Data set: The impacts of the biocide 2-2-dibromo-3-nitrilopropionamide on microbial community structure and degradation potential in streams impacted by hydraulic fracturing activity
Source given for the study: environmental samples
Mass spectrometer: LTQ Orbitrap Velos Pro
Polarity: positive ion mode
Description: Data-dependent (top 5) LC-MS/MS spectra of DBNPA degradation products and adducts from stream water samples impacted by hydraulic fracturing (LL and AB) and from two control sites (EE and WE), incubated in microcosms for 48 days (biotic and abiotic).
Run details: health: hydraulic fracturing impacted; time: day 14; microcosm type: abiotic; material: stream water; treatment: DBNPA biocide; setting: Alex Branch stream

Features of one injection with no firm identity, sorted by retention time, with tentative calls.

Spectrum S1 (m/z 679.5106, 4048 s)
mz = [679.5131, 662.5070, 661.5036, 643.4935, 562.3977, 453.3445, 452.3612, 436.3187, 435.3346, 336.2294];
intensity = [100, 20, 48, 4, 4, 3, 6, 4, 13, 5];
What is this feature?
Unassigned.

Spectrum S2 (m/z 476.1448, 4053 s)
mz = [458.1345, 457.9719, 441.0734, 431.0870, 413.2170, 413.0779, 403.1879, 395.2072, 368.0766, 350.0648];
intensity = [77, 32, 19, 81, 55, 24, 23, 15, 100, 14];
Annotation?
Unknown.

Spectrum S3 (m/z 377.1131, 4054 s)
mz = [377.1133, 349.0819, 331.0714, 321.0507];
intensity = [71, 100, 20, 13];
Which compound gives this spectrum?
Unknown.

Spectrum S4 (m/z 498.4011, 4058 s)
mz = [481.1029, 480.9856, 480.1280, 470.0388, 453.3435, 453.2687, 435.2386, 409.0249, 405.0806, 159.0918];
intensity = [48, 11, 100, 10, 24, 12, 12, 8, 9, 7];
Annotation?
By mass alone: 159.0918 C10H11N2+.

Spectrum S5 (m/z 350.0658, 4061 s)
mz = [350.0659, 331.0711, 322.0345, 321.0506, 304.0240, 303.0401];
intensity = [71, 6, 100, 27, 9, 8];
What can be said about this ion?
Not annotated.

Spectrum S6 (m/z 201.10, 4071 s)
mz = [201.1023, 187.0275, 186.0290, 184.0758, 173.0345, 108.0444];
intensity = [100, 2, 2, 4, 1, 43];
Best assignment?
No annotation.

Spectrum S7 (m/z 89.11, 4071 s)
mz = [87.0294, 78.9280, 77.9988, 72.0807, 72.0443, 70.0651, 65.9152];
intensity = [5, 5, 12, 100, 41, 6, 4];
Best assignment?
No annotation.

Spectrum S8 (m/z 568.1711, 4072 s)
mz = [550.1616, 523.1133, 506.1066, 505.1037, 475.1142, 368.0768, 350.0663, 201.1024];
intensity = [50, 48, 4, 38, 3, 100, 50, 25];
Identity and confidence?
No confident match or formula.

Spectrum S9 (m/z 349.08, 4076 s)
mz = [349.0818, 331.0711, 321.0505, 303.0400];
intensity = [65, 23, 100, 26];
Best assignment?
Unassigned.

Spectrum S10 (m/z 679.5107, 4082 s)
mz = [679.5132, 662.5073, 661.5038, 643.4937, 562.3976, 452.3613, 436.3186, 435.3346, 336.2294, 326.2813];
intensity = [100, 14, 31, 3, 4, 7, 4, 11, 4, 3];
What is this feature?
Not annotated.

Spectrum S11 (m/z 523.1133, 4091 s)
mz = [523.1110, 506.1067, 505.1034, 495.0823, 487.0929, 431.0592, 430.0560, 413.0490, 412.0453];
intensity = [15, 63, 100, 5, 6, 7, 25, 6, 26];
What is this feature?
No confident match or formula.

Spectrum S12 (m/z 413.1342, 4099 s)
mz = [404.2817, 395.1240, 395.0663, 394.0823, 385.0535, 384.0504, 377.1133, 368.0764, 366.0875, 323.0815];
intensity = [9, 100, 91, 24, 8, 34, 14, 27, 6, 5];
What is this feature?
No confident match or formula.

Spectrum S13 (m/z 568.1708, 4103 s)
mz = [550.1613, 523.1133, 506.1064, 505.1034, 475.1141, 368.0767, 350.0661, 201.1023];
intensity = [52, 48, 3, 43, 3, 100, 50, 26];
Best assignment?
Unassigned.

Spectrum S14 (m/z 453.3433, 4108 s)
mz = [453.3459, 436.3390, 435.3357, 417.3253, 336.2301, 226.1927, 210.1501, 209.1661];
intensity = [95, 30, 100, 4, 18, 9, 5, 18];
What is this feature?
Unknown.

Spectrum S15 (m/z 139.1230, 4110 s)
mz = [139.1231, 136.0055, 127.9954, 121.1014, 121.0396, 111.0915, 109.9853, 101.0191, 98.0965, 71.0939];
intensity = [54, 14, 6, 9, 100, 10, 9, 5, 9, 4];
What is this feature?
By mass alone: 111.0915 C6H11N2+, 98.0965 C6H12N+.
